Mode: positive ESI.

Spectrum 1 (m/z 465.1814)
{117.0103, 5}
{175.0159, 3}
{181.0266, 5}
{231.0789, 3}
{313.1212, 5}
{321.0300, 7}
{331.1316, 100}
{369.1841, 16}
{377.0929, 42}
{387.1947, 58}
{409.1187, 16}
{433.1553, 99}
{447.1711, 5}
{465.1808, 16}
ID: Neutral losses: CH4O to 433.1553, C4H8 to 409.1187. Candidate ion formulas, none certain: C20H35O8P2+ 0.47. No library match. Observed at 3.7 min.

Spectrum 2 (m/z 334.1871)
{97.0651, 61} "C6H9O+"
{99.0440, 48} "C5H7O2+"
{101.0601, 21} "C5H9O2+"
{113.0599, 38} "C6H9O2+"
{114.0678, 16}
{115.0759, 31} "C6H11O2+"
{123.0806, 26} "C8H11O+"
{131.0711, 51} "C6H11O3+"
{169.0859, 30} "C9H13O3+"
{206.1105, 23}
{207.1171, 18}
{296.1970, 51}
{315.1950, 56}
{316.2009, 100}
ID: Ion C15H28NO7+, likely [M+NH4]+ of C15H24O7; structure open. A better scan would help confirm this. Observed at 3.3 min.

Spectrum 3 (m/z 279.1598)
{95.0858, 5} "C7H11+"
{109.1010, 4} "C8H13+"
{121.1011, 5} "C9H13+"
{123.0804, 4}
{133.0864, 4}
{137.0967, 6} "C9H13O+"
{149.0238, 100} "C8H5O3+"
{191.0702, 4}
{191.1046, 4}
{233.1543, 4}
{243.1380, 3}
{261.1492, 4} "C16H21O3+"
{261.1864, 5}
{279.1573, 45} "C16H23O4+ (precursor)"
ID: Ion C16H23O4+, likely [M+H]+ of C16H22O4; structure open. Class: Benzene and substituted derivatives. Observed at 3.7 min.
Ranked candidates for C16H22O4 [M+H]+: Dibutyl phthalate, CCCCOC(=O)c1ccccc1C(=O)OCCCC 0.16 | none of these 0.84

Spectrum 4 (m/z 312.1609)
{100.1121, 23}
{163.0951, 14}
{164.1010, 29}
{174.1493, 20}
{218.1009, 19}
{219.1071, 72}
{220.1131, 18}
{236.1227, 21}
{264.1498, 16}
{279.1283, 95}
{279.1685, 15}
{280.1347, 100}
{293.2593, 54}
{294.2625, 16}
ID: Neutral losses: CH4O to 280.1347. By mass alone: 174.1493 C9H20NO2+, 100.1121 C6H14N+. No confident formula. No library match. Observed at 3.1 min.

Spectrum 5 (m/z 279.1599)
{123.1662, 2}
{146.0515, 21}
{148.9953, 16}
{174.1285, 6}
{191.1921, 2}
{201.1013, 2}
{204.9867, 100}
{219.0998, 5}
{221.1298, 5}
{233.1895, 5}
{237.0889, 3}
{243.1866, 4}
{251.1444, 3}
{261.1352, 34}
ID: Ion formula C16H23O4+; adduct and structure open. A better scan would help confirm this. Some main peaks are unassigned, so the spectrum may be mixed. Observed at 3.2 min.

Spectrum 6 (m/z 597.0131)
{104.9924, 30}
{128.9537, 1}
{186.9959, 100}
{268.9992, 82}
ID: Probably not a sample metabolite as such: salt cluster ion, C14H21O14Na8+. Observed at 2.8 min.

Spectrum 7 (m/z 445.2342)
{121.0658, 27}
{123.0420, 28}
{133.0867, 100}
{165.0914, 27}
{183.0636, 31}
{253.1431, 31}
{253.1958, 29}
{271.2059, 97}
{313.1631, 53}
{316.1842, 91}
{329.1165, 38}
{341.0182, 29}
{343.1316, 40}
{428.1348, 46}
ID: By mass alone: 133.0867 C6H13O3+, 121.0658 C8H9O+. Often a marker: 133.0867 (polyethylene glycol unit); isomers are possible. No confident formula. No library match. Observed at 3.6 min.

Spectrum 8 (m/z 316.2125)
{102.0915, 9} "C5H12NO+"
{115.0388, 1}
{123.1171, 3} "C9H15+"
{128.1074, 1}
{159.0656, 2} "C7H11O4+"
{176.0923, 11} "C7H14NO4+"
{184.1703, 1}
{216.1237, 37} "C10H18NO4+"
{260.1505, 1}
{316.2126, 100} "C16H30NO5+ (precursor)"
ID: Tentatively COC(=O)CCC(=O)OCCN1C(C)(C)CC(O)CC1(C)C (C16H29NO5, [M+H]+). Observed at 3.1 min.
Ranked candidates for C16H29NO5 [M+H]+: COC(=O)CCC(=O)OCCN1C(C)(C)CC(O)CC1(C)C 0.64 | C=C(CC(=O)OC)OOCCN1C(C)(C)CC(O)CC1(C)C 0.06 | COC(=O)CCC(=O)OCCN1C(C)(C)CCC(O)C1(C)C 0.03 | none of these 0.27

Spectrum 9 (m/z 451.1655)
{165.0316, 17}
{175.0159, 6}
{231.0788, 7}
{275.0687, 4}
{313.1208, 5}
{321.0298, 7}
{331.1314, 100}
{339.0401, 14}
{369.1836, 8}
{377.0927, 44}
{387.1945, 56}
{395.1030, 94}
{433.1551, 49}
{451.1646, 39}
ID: Neutral losses: H2O to 433.1551, C4H8 to 395.1030. Candidate ion formulas, none certain: C19H33O8P2+ 0.50. Top candidate: [M+H]+ of C19H32O8P2. Assuming C19H33O8P2+: fragment formulas: 433.1551 C19H31O7P2+, 395.1030 C15H25O8P2+, 377.0927 C15H23O7P2+, 369.1836 C19H30O5P+, 339.0401 C11H17O8P2+, 321.0298 C11H15O7P2+, 313.1208 C15H22O5P+, 231.0788 C10H16O4P+, 175.0159 C6H8O4P+, 165.0316 C5H10O4P+. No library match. Observed at 3.8 min.

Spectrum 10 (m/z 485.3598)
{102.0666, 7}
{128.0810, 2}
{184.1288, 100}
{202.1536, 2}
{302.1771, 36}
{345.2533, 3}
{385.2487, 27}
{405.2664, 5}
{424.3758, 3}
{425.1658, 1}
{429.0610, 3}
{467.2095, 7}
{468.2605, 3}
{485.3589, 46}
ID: Ion formula C26H49N2O6+; adduct and structure open. A better scan would help confirm this. Some main peaks are unassigned, so the spectrum may be mixed. Observed at 3.4 min.

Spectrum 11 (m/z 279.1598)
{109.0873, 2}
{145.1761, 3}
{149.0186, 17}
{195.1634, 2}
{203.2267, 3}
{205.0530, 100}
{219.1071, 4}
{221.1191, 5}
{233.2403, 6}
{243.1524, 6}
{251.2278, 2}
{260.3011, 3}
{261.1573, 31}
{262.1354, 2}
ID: Ion formula C16H23O4+; adduct and structure open. A better scan would help confirm this. Some main peaks are unassigned, so the spectrum may be mixed. Observed at 3.4 min.

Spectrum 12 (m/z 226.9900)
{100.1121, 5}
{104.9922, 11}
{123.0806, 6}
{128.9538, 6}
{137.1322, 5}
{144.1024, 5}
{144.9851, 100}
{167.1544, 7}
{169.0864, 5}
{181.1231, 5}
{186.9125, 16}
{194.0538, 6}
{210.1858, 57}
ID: Likely inorganic or metal-containing ion. A better scan would help confirm this. Observed at 2.8 min.

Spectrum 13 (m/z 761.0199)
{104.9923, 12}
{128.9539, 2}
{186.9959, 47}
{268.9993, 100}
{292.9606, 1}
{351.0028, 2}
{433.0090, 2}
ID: Probably not a sample metabolite as such: salt cluster ion, C18H27O18Na10+. Observed at 2.8 min.

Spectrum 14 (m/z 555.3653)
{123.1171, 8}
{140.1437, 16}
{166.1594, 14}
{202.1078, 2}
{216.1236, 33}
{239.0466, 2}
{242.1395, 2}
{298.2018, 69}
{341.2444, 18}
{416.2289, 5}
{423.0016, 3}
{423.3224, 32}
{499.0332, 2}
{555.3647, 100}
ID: Neutral losses: C5H8O4 to 423.3224. Candidate ion formulas, none certain: C29H51N2O8+ 0.50. Assuming C29H51N2O8+: assigned ions: 423.3224 C24H43N2O4+, 416.2289 C20H34NO8+, 341.2444 C18H33N2O4+, 298.2018 C16H28NO4+, 216.1236 C10H18NO4+, 166.1594 C11H20N+, 140.1437 C9H18N+, 123.1171 C9H15+. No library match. Observed at 3.5 min.

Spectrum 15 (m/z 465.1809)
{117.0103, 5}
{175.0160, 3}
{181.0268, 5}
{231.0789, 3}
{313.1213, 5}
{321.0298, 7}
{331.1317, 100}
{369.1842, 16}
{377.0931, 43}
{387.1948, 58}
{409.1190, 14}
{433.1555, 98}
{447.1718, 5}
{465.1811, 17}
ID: Neutral losses: CH4O to 433.1555, C4H8 to 409.1190. Candidate ion formulas, none certain: C20H35O8P2+ 0.58. Top candidate: [M+H]+ of C20H34O8P2. Assuming C20H35O8P2+: peaks explained: 447.1718 C20H33O7P2+, 433.1555 C19H31O7P2+, 409.1190 C16H27O8P2+, 377.0931 C15H23O7P2+, 369.1842 C19H30O5P+, 321.0298 C11H15O7P2+, 313.1213 C15H22O5P+, 181.0268 C5H10O5P+. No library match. Observed at 3.8 min.

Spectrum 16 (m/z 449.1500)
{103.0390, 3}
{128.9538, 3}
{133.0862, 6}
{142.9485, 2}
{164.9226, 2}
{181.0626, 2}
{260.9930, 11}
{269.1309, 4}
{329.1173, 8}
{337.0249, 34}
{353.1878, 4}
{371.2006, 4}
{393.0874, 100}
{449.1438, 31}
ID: Neutral losses: C4H8 to 393.0874. By mass alone: 133.0862 C6H13O3+. No confident formula. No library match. Observed at 3.3 min.

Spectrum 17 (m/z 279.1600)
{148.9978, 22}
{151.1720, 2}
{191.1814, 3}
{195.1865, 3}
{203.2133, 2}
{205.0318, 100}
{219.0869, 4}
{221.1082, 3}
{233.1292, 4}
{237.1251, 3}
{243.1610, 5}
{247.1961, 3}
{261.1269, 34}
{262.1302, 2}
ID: Ion formula C16H23O4+; adduct and structure open. A better scan would help confirm this. Some main peaks are unassigned, so the spectrum may be mixed. Observed at 3.5 min.

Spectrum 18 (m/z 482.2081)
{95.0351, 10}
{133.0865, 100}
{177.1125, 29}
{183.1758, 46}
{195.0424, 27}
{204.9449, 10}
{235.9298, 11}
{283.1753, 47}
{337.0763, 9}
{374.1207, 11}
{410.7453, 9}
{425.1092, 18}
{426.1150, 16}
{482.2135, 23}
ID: By mass alone: 133.0865 C6H13O3+, 95.0351 C3H3N4+. Often a marker: 133.0865 (polyethylene glycol unit); isomers are possible. No confident formula. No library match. Observed at 3.7 min.

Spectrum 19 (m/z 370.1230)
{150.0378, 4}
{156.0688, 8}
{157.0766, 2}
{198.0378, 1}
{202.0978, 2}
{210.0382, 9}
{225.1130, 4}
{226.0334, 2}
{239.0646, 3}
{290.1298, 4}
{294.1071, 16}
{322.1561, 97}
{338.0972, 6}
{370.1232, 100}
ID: Candidate ion formulas, none certain: C16H21FN3O4S+ 0.61; C19H20N3O3S+ 0.39. Top candidate: [M+H]+ of C16H20FN3O4S. Assuming C16H21FN3O4S+: main product ions: 338.0972 C15H17FN3O3S+, 322.1561 C16H21FN3O3+, 294.1071 C14H17FN3OS+, 290.1298 C15H17FN3O2+. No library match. Observed at 3.4 min.

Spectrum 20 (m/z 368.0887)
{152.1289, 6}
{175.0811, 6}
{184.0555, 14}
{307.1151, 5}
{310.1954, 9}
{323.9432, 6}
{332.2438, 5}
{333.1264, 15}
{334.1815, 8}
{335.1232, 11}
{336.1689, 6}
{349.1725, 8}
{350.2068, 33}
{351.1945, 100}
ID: Ion formula C16H16F2N3O3S+; adduct and structure open. A better scan would help confirm this. Observed at 3.2 min.

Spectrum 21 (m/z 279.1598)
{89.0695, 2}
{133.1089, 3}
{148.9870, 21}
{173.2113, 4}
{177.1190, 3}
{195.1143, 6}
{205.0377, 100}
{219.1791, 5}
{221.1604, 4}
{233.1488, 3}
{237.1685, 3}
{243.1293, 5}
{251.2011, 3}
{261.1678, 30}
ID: Ion formula C16H23O4+; adduct and structure open. A better scan would help confirm this. Some main peaks are unassigned, so the spectrum may be mixed. Observed at 3.7 min.

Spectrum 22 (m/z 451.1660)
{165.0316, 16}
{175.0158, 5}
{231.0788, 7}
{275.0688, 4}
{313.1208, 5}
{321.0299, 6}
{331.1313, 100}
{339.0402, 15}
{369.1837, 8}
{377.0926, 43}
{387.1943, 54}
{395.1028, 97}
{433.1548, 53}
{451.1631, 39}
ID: Neutral losses: H2O to 433.1548, C4H8 to 395.1028. No confident formula. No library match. Observed at 3.2 min.

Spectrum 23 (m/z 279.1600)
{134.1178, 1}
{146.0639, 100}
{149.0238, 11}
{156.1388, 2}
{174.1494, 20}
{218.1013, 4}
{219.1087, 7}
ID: Ion formula C16H23O4+; adduct and structure open. A better scan would help confirm this. Some main peaks are unassigned, so the spectrum may be mixed. Observed at 3.0 min.

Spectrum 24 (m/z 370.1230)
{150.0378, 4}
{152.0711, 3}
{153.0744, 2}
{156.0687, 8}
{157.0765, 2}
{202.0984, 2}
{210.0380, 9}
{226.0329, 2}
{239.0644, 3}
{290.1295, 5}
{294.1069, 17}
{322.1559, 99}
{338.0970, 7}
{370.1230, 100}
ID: Candidate ion formulas, none certain: C19H20N3O3S+ 0.64. Top candidate: [M+H]+ of C19H19N3O3S. Assuming C19H20N3O3S+: fragments: 338.0970 C18H16N3O2S+, 322.1559 C19H20N3O2+, 294.1069 C17H16N3S+, 290.1295 C18H16N3O+, 210.0380 C13H8NS+, 150.0378 C8H8NS+. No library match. Observed at 3.2 min.

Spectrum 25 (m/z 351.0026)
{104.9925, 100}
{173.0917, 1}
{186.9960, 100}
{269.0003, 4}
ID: Probably not a sample metabolite as such: salt cluster ion, C8H12O8Na5+. Observed at 2.7 min.

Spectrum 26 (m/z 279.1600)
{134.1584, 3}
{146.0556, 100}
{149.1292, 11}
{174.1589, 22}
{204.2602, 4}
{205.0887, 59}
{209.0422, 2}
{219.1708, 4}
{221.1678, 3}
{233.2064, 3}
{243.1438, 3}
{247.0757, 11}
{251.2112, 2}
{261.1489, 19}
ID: Ion formula probably C16H23O4+. A better scan would help confirm this. Some main peaks are unassigned, so the spectrum may be mixed. Observed at 3.0 min.

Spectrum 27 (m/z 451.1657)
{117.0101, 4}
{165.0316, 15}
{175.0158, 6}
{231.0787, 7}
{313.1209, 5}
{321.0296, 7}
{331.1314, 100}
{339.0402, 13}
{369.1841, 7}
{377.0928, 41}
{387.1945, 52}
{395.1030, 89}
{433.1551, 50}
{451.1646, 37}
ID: Neutral losses: H2O to 433.1551, C4H8 to 395.1030. Candidate ion formulas, none certain: C19H33O8P2+ 0.49. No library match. Observed at 3.6 min.

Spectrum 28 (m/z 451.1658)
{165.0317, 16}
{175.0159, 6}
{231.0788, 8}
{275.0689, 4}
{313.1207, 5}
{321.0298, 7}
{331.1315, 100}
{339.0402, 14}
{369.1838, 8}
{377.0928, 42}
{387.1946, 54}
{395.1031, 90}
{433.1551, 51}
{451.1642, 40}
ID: Neutral losses: H2O to 433.1551, C4H8 to 395.1031. No confident formula. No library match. Observed at 3.4 min.

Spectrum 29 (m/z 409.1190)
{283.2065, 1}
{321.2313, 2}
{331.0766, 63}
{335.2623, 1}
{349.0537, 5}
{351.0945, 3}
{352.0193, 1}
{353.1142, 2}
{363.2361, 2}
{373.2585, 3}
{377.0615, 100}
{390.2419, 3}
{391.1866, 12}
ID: Likely metal adduct ion. A better scan would help confirm this. Observed at 3.7 min.

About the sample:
Mass spectrometer: LTQ Velos ETD
Run type: pooled QC
Method: LC-MS/MS lipidomics, positive mode
Title: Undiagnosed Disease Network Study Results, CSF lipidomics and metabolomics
